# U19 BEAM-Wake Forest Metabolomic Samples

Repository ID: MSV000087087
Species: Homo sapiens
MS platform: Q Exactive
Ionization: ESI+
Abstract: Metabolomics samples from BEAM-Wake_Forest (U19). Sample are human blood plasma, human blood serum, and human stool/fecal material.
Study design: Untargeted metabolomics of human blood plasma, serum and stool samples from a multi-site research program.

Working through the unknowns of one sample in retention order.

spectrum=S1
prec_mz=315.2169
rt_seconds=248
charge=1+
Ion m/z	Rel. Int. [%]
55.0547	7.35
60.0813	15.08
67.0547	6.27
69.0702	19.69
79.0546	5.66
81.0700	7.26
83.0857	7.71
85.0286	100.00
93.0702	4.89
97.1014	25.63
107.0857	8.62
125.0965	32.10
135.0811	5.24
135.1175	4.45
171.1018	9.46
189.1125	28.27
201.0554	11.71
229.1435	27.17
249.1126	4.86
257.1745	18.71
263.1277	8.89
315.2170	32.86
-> Ion formula probably C17H31O5+.
Fragment ions: m/z 55.0547 C4H7+ | m/z 67.0547 C5H7+ | m/z 69.0702 C5H9+ | m/z 79.0546 C6H7+ | m/z 81.0700 C6H9+ | m/z 83.0857 C6H11+ | m/z 85.0286 C4H5O2+ | m/z 93.0702 C7H9+ | m/z 97.1014 C7H13+ | m/z 107.0857 C8H11+ | m/z 125.0965 C8H13O+ | m/z 135.0811 C9H11O+ | m/z 135.1175 C10H15+ | m/z 171.1018 C9H15O3+ | m/z 189.1125 C9H17O4+ | m/z 229.1435 C12H21O4+ (loss of C5H10O) | m/z 257.1745 C14H25O4+ (loss of C3H6O) | m/z 315.2170 precursor

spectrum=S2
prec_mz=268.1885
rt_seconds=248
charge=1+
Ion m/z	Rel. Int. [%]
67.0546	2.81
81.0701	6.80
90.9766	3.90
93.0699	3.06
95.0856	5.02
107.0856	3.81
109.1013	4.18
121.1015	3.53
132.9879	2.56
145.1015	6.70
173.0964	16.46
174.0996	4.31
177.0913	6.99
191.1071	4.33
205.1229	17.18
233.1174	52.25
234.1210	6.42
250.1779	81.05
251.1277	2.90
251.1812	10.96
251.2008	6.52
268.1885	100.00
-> Neutral losses: H2O to 250.1779. No formula scored well. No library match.

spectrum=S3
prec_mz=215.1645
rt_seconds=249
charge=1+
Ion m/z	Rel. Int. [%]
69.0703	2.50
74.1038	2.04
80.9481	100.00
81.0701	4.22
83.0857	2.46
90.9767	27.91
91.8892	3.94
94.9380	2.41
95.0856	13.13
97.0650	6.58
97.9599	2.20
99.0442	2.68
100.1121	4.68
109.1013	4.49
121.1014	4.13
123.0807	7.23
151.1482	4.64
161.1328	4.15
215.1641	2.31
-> C12H23O3+; most likely C12H22O3 as [M+H]+. No structure assigned. Some main peaks are unassigned, so the spectrum may be mixed.

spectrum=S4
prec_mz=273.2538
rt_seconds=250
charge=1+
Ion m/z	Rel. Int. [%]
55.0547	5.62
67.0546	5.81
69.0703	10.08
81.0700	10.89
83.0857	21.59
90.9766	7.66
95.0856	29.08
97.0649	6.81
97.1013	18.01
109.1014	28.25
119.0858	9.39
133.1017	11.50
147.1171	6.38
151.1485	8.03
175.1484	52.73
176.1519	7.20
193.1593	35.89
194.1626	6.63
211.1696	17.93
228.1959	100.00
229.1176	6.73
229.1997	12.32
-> Ion formula probably C15H33N2O2+. This spectrum alone may not be enough to confirm it.
Fragment ions: m/z 55.0547 C4H7+ | m/z 67.0546 C5H7+ | m/z 69.0703 C5H9+ | m/z 81.0700 C6H9+ | m/z 83.0857 C6H11+ | m/z 95.0856 C7H11+ | m/z 97.0649 C6H9O+ | m/z 97.1013 C7H13+ | m/z 109.1014 C8H13+ | m/z 119.0858 C9H11+ | m/z 133.1017 C10H13+ | m/z 147.1171 C11H15+ | m/z 228.1959 C13H26NO2+ (loss of C2H7N)

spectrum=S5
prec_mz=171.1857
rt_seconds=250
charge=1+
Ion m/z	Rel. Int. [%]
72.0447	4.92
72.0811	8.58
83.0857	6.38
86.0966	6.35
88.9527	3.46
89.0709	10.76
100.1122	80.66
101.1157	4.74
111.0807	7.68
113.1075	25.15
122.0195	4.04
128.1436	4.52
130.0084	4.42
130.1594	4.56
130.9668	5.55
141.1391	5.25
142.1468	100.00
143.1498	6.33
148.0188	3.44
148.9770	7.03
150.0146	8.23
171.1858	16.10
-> C10H23N2+; most likely C10H22N2 as [M+H]+. No structure assigned.
Possible structures for C10H22N2 [M+H]+ (probability): 0.17 N,N,N',N'-tetraethylethene-1,2-diamine, CCN(C=CN(CC)CC)CC | 0.83 other
Fragment ions: m/z 72.0811 C4H10N+ (loss of C6H13N) | m/z 83.0857 C6H11+ (loss of C4H12N2) | m/z 86.0966 C5H12N+ (loss of C5H11N) | m/z 100.1122 C6H14N+ (loss of C4H9N) | m/z 113.1075 C6H13N2+ (loss of C4H10) | m/z 128.1436 C8H18N+ (loss of C2H5N) | m/z 130.1594 C8H20N+ (loss of C2H3N) | m/z 141.1391 C8H17N2+ (loss of C2H6) | m/z 171.1858 precursor

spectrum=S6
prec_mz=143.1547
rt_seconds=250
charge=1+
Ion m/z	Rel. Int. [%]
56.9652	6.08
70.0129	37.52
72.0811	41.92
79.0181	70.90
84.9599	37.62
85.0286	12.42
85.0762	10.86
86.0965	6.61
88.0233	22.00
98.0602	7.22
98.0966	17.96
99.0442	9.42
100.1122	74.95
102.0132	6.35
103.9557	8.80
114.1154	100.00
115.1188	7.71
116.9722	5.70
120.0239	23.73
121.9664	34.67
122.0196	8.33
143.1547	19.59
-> C8H19N2+; most likely C8H18N2 as [M+H]+. No structure assigned.
Fragment ions: m/z 72.0811 C4H10N+ (loss of C4H9N) | m/z 85.0762 C4H9N2+ (loss of C4H10) | m/z 86.0965 C5H12N+ (loss of C3H7N) | m/z 98.0966 C6H12N+ (loss of C2H7N) | m/z 100.1122 C6H14N+ (loss of C2H5N) | m/z 143.1547 precursor

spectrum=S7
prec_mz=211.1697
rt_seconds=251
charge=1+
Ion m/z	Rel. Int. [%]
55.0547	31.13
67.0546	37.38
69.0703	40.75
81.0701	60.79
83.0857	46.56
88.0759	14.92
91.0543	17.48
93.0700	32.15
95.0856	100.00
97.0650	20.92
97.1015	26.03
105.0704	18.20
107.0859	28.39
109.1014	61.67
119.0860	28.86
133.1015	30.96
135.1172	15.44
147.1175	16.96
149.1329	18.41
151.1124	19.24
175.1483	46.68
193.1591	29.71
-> Likely the lipid FA 13:1;O (C13H24O3, [M+H-H2O]+).
Fragment ions: m/z 55.0547 C4H7+ | m/z 67.0546 C5H7+ | m/z 69.0703 C5H9+ | m/z 81.0701 C6H9+ | m/z 83.0857 C6H11+ | m/z 91.0543 C7H7+ | m/z 93.0700 C7H9+ | m/z 95.0856 C7H11+ | m/z 97.0650 C6H9O+ | m/z 97.1015 C7H13+ | m/z 105.0704 C8H9+ | m/z 107.0859 C8H11+ | m/z 109.1014 C8H13+ | m/z 133.1015 C10H13+ (loss of C3H10O2) | m/z 135.1172 C10H15+ (loss of C3H8O2) | m/z 147.1175 C11H15+ (loss of C2H8O2) | m/z 149.1329 C11H17+ (loss of C2H6O2) | m/z 151.1124 C10H15O+ (loss of C3H8O) | m/z 175.1483 C13H19+ (loss of 2 H2O) | m/z 193.1591 C13H21O+ (loss of H2O)

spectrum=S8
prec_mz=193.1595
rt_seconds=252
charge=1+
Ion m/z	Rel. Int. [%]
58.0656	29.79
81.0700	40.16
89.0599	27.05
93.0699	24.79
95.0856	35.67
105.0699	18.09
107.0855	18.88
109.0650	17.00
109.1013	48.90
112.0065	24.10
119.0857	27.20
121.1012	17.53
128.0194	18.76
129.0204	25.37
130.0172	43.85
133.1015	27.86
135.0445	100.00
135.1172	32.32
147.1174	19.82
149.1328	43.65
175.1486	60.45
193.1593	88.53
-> Composition C13H21O+; not identified further. Possibly formed in the source.
Fragment ions: m/z 81.0700 C6H9+ | m/z 93.0699 C7H9+ | m/z 95.0856 C7H11+ (loss of C6H10O) | m/z 105.0699 C8H9+ (loss of C5H12O) | m/z 107.0855 C8H11+ (loss of C5H10O) | m/z 109.0650 C7H9O+ (loss of C6H12) | m/z 109.1013 C8H13+ (loss of C5H8O) | m/z 119.0857 C9H11+ (loss of C4H10O) | m/z 121.1012 C9H13+ (loss of C4H8O) | m/z 133.1015 C10H13+ (loss of C3H8O) | m/z 135.1172 C10H15+ (loss of C3H6O) | m/z 147.1174 C11H15+ (loss of C2H6O) | m/z 149.1328 C11H17+ (loss of C2H4O) | m/z 175.1486 C13H19+ (loss of H2O) | m/z 193.1593 precursor

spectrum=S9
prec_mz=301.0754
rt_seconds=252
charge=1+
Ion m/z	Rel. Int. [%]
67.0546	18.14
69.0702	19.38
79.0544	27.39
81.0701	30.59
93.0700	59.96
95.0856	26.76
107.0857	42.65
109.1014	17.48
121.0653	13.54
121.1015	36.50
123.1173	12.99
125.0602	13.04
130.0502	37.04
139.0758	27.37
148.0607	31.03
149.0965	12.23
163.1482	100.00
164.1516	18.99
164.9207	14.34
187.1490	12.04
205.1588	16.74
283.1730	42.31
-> Ion formula probably C18H15NaOP+. This ion alone may not settle the call.

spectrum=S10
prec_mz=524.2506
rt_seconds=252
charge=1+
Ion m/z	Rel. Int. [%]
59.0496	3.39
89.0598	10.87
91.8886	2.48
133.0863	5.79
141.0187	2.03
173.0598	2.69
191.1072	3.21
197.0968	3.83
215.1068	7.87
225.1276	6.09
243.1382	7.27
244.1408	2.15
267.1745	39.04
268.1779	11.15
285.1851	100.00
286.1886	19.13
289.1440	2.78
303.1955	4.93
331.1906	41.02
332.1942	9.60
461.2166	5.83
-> C26H38NO10+; most likely C26H34O10 as [M+NH4]+. No structure assigned. Likely class: Prenol lipids.
Fragment ions: m/z 89.0598 C4H9O2+ | m/z 133.0863 C6H13O3+ | m/z 215.1068 C14H15O2+ | m/z 225.1276 C16H17O+ | m/z 243.1382 C16H19O2+ | m/z 267.1745 C19H23O+ | m/z 285.1851 C19H25O2+ | m/z 303.1955 C19H27O3+ | m/z 331.1906 C20H27O4+ | m/z 461.2166 C25H33O8+ (loss of CH5NO2)

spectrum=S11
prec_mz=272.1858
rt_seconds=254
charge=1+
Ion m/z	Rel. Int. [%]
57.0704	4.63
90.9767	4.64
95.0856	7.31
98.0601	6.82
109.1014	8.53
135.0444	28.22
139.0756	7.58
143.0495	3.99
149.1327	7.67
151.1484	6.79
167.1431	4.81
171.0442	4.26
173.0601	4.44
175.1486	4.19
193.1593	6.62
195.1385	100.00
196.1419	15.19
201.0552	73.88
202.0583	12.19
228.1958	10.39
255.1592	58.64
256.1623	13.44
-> C14H26NO4+; most likely C14H22O4 as [M+NH4]+. No structure assigned.
Fragment ions: m/z 57.0704 C4H9+ | m/z 95.0856 C7H11+ | m/z 109.1014 C8H13+ | m/z 135.0444 C8H7O2+ | m/z 139.0756 C8H11O2+ | m/z 149.1327 C11H17+ | m/z 151.1484 C11H19+ | m/z 167.1431 C11H19O+ | m/z 175.1486 C13H19+ (loss of CH7NO4) | m/z 193.1593 C13H21O+ (loss of CH5NO3) | m/z 195.1385 C12H19O2+ (loss of C2H7NO2) | m/z 228.1958 C13H26NO2+ (loss of CO2) | m/z 255.1592 C14H23O4+ (loss of NH3)

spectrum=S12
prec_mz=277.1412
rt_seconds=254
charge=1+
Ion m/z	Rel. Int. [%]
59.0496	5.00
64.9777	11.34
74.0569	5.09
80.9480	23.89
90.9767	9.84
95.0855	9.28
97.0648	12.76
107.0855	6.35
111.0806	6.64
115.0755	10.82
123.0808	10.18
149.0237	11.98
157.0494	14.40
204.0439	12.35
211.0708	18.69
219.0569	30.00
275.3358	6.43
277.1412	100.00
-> Ion formula probably C14H22NaO4+. This ion alone may not settle the call.

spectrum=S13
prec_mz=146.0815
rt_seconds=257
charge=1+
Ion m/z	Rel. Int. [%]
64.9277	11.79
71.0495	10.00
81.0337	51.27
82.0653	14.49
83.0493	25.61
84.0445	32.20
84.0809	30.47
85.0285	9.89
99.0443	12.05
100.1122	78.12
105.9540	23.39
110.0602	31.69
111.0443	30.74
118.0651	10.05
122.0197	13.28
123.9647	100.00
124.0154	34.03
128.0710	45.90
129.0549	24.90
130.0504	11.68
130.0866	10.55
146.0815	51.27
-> Composition C6H12NO3+; not identified further. This ion alone may not settle the call.
Fragment ions: m/z 71.0495 C4H7O+ (loss of C2H5NO2) | m/z 81.0337 C5H5O+ (loss of CH7NO2) | m/z 82.0653 C5H8N+ (loss of CH2O2 + H2O) | m/z 83.0493 C5H7O+ (loss of CH5NO2) | m/z 84.0445 C4H6NO+ (loss of C2H6O2) | m/z 84.0809 C5H10N+ (loss of CH2O3) | m/z 85.0285 C4H5O2+ (loss of C2H7NO) | m/z 99.0443 C5H7O2+ (loss of CH5NO) | m/z 110.0602 C6H8NO+ (loss of 2 H2O) | m/z 111.0443 C6H7O2+ (loss of H2O + NH3) | m/z 128.0710 C6H10NO2+ (loss of H2O) | m/z 129.0549 C6H9O3+ (loss of NH3) | m/z 130.0504 C5H8NO3+ (loss of CH4) | m/z 146.0815 precursor

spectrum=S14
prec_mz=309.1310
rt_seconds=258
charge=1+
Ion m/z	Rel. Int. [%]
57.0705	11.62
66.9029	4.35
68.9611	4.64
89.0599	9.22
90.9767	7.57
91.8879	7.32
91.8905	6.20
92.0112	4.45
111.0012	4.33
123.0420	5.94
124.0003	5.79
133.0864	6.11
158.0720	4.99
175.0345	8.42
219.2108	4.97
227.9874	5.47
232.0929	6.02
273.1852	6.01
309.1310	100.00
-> Ion formula probably C14H22NaO6+. This ion alone may not settle the call.

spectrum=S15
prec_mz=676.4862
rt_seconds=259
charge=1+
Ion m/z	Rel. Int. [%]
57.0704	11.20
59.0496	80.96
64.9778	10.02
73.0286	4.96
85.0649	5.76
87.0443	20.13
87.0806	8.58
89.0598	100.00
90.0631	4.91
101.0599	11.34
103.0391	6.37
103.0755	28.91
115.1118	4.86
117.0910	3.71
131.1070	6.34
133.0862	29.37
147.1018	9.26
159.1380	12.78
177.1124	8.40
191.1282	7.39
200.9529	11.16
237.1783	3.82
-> C32H70NO13+; most likely C32H66O13 as [M+NH4]+. No structure assigned. Likely class: Organooxygen compounds.
Possible structures for C32H66O13 [M+NH4]+ (probability): 0.30 CCCCOCCOCCOCCOCCOCCOCCOCCOCCOCCOCCOCCOCCOCCCC | 0.70 other
Fragment ions: m/z 57.0704 C4H9+ | m/z 59.0496 C3H7O+ | m/z 73.0286 C3H5O2+ | m/z 85.0649 C5H9O+ | m/z 87.0443 C4H7O2+ | m/z 87.0806 C5H11O+ | m/z 89.0598 C4H9O2+ | m/z 101.0599 C5H9O2+ | m/z 103.0391 C4H7O3+ | m/z 103.0755 C5H11O2+ | m/z 115.1118 C7H15O+ | m/z 131.1070 C7H15O2+ | m/z 133.0862 C6H13O3+ | m/z 147.1018 C7H15O3+ | m/z 159.1380 C9H19O2+ | m/z 177.1124 C8H17O4+ | m/z 191.1282 C9H19O4+

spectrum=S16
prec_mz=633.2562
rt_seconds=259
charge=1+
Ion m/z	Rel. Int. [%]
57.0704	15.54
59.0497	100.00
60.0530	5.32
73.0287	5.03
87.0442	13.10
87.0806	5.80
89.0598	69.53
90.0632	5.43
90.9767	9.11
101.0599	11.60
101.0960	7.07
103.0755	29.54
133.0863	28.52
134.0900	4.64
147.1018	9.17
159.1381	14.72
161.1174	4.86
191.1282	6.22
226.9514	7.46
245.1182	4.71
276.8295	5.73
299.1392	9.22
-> Small ions: 159.1381 C9H19O2+, 147.1018 C7H15O3+, 133.0863 C6H13O3+, 103.0755 C5H11O2+, 101.0960 C6H13O+, 101.0599 C5H9O2+, 89.0598 C4H9O2+, 87.0806 C5H11O+, 87.0442 C4H7O2+, 73.0287 C3H5O2+, 59.0497 C3H7O+, 57.0704 C4H9+. Commonly read as 133.0863 (polyethylene glycol unit), 89.0598 (polyethylene glycol unit), though other structures fit. Formula candidates: C32H41O13+ (score 0.14, explains 79%). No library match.

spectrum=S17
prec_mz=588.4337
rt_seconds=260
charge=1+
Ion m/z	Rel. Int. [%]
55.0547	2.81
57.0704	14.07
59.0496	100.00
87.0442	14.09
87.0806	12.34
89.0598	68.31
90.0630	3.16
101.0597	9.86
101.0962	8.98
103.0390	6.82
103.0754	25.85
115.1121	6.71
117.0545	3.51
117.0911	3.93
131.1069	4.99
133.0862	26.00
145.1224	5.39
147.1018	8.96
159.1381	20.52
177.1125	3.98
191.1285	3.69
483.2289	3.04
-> C28H62NO11+; most likely C28H58O11 as [M+NH4]+. No structure assigned. Likely class: Organooxygen compounds.
Possible structures for C28H58O11 [M+NH4]+ (probability): 0.22 CCCCOCCOCCOCCOCCOCCOCCOCCOCCOCCOCCOCCCC | 0.78 other
Fragment ions: m/z 57.0704 C4H9+ | m/z 59.0496 C3H7O+ | m/z 87.0442 C4H7O2+ | m/z 87.0806 C5H11O+ | m/z 89.0598 C4H9O2+ | m/z 101.0597 C5H9O2+ | m/z 101.0962 C6H13O+ | m/z 103.0390 C4H7O3+ | m/z 103.0754 C5H11O2+ | m/z 115.1121 C7H15O+ | m/z 131.1069 C7H15O2+ | m/z 133.0862 C6H13O3+ | m/z 145.1224 C8H17O2+ | m/z 147.1018 C7H15O3+ | m/z 159.1381 C9H19O2+

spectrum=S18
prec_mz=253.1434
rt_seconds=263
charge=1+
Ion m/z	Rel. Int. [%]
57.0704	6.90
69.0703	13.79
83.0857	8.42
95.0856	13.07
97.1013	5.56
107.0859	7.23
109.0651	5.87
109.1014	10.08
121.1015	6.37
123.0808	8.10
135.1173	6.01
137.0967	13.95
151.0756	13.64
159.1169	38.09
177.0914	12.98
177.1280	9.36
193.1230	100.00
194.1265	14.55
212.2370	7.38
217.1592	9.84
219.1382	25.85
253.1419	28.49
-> Ion formula probably C14H21O4+.
Fragment ions: m/z 57.0704 C4H9+ | m/z 69.0703 C5H9+ | m/z 83.0857 C6H11+ | m/z 95.0856 C7H11+ | m/z 97.1013 C7H13+ | m/z 107.0859 C8H11+ | m/z 109.0651 C7H9O+ | m/z 109.1014 C8H13+ | m/z 121.1015 C9H13+ | m/z 123.0808 C8H11O+ | m/z 135.1173 C10H15+ | m/z 137.0967 C9H13O+ | m/z 151.0756 C9H11O2+ | m/z 159.1169 C12H15+ (loss of C2H6O4) | m/z 177.0914 C11H13O2+ (loss of C3H8O2) | m/z 177.1280 C12H17O+ (loss of C2H4O3) | m/z 193.1230 C12H17O2+ (loss of C2H4O2) | m/z 253.1419 precursor

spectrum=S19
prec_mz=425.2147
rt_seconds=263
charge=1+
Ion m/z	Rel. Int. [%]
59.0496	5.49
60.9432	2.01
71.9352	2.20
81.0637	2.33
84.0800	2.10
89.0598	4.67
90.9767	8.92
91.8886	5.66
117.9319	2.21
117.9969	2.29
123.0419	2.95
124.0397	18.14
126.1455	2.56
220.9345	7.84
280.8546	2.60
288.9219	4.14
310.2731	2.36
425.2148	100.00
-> Small ions: 124.0397 C6H6NO2+, 89.0598 C4H9O2+, 59.0496 C3H7O+. Commonly read as 89.0598 (polyethylene glycol unit), though other structures fit. No formula scored well. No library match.

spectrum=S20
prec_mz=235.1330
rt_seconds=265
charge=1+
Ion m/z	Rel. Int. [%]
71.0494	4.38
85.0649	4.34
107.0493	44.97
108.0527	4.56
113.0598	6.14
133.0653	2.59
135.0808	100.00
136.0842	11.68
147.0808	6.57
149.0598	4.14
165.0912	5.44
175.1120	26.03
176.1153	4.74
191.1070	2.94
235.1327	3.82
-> C14H19O3+; most likely C14H18O3 as [M+H]+. No structure assigned.
Fragment ions: m/z 71.0494 C4H7O+ | m/z 85.0649 C5H9O+ | m/z 107.0493 C7H7O+ | m/z 113.0598 C6H9O2+ | m/z 135.0808 C9H11O+ | m/z 147.0808 C10H11O+ (loss of C4H8O2) | m/z 149.0598 C9H9O2+ (loss of C5H10O) | m/z 165.0912 C10H13O2+ (loss of C4H6O) | m/z 175.1120 C12H15O+ (loss of C2H4O2) | m/z 235.1327 precursor

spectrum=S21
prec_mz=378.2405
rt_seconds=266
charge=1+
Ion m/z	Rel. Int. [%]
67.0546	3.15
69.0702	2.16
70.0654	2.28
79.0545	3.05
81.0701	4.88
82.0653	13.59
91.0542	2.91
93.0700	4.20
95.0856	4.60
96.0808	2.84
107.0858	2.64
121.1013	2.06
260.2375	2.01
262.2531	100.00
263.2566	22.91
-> Composition C18H37NO5P+; not identified further. Some main peaks are unassigned, so the spectrum may be mixed.

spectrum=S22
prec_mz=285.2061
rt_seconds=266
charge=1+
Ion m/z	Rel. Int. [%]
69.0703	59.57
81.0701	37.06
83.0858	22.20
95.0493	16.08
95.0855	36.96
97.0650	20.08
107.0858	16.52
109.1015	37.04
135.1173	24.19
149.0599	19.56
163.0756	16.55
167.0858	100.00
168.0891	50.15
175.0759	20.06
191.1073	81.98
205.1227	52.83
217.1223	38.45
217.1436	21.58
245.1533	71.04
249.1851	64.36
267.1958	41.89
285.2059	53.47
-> Ion formula probably C16H29O4+.
Fragment ions: m/z 69.0703 C5H9+ | m/z 81.0701 C6H9+ | m/z 83.0858 C6H11+ | m/z 95.0493 C6H7O+ | m/z 95.0855 C7H11+ | m/z 97.0650 C6H9O+ | m/z 107.0858 C8H11+ | m/z 109.1015 C8H13+ | m/z 135.1173 C10H15+ | m/z 149.0599 C9H9O2+ | m/z 205.1227 C13H17O2+ (loss of C3H12O2) | m/z 217.1436 C11H21O4+ (loss of C5H8) | m/z 249.1851 C16H25O2+ (loss of 2 H2O) | m/z 267.1958 C16H27O3+ (loss of H2O) | m/z 285.2059 precursor
